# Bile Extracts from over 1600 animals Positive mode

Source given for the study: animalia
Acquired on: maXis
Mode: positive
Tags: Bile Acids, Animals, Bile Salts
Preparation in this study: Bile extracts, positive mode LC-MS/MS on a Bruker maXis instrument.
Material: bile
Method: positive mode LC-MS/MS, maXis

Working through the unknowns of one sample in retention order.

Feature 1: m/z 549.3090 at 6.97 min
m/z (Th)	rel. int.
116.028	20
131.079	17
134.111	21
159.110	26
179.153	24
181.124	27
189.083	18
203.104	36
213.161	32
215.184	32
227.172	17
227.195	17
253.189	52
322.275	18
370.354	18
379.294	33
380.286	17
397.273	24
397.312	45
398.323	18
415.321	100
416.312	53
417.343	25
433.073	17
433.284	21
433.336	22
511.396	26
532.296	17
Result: Best ion formula, uncertain: C27H49O9S+.

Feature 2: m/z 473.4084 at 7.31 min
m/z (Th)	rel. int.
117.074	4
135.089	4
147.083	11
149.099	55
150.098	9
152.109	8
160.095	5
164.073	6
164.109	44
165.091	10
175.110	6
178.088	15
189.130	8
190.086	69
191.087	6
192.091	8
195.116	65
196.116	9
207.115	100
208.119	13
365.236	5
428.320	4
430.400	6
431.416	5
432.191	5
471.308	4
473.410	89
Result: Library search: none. Tentative formulas, best first: C30H53N2O2+ (score 0.34, explains 52%).

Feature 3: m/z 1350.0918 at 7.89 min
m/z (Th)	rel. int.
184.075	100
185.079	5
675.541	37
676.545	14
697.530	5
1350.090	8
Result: Best ion formula, uncertain: C74H151N4O12P2+.

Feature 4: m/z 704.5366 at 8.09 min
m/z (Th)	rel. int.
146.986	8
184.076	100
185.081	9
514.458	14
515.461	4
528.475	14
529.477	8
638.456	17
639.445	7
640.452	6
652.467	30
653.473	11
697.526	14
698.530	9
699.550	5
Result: Best ion formula, uncertain: C39H77NO7P+. The selected precursor is its M+2 isotope peak.

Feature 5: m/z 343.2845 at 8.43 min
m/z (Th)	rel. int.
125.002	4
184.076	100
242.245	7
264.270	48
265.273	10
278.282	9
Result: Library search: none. Tentative formulas, best first: C21H35N4+ (score 0.18, explains 55%).

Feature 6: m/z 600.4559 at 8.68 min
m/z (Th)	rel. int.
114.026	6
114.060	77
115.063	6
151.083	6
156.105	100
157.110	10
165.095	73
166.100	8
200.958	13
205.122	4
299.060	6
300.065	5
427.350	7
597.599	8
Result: Best ion formula, uncertain: C30H64NO10+. The selected precursor is its M+2 isotope peak.

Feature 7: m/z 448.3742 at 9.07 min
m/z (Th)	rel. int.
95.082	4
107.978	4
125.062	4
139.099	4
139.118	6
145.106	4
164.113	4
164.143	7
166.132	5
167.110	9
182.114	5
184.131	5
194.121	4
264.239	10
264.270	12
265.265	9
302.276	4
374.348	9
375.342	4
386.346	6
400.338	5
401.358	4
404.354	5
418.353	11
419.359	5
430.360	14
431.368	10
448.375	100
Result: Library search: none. Tentative formulas, best first: C23H50N3O5+ (score 0.16, explains 59%). By mass alone: 164.143 C11H18N+.

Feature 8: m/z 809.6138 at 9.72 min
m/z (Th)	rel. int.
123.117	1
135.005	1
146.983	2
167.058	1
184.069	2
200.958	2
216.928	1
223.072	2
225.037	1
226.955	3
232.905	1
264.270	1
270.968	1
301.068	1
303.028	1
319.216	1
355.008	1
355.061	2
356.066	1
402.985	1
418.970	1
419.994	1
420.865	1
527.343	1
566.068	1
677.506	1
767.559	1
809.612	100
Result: Best ion formula, uncertain: C47H87NO7P+. The selected precursor is its M+1 isotope peak.

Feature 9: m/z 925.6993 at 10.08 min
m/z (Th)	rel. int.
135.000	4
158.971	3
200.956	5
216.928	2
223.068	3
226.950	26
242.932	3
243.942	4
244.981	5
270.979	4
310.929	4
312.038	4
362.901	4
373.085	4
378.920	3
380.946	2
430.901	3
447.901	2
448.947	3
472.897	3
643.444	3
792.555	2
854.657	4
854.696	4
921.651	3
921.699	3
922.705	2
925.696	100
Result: Tentatively the lipid PC 44:5;O (C52H94NO9P, [M+NH4]+). This scan alone may not settle the call.
Fragment ions: m/z 244.981 C3H6N2O9P+; m/z 643.444 C34H64N2O7P+; m/z 854.657 C49H93NO8P+ (loss of C3H5NO); m/z 854.696 C50H97NO7P+ (loss of C2HNO2); m/z 925.696 precursor

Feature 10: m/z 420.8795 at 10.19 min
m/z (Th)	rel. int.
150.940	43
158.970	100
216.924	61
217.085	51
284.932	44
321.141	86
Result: Likely inorganic or metal-containing ion. This scan alone may not settle the call.

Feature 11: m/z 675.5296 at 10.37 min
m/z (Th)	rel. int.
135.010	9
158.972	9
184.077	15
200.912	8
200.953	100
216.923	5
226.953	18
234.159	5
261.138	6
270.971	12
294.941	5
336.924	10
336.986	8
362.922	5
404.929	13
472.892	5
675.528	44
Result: Likely inorganic or metal-containing ion.

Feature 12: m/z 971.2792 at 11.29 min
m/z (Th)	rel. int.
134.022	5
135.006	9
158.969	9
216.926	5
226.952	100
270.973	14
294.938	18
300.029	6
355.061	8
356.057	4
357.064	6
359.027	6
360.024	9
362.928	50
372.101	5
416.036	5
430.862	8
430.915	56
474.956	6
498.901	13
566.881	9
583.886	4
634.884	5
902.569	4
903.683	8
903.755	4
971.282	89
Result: Likely siloxane background ion. This scan alone may not settle the call.
